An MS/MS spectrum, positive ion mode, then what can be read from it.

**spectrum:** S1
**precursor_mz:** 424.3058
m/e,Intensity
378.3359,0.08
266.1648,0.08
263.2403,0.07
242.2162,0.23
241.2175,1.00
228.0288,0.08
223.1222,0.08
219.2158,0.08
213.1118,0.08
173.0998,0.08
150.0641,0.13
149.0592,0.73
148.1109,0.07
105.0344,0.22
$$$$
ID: Fragments: 241.2175 C15H29O2+, 213.1118 C11H17O4+, 149.0592 C9H9O2+, 105.0344 C7H5O+. Best ion formula, uncertain: C24H42NO5+. Confidence 0.54. RT 8.0 min.

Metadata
Organism: Homo sapiens
Instrument: maXis
Study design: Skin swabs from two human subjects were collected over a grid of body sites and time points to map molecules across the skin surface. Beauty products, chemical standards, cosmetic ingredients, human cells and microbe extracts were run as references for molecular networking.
Sample: material: skin swab
Study: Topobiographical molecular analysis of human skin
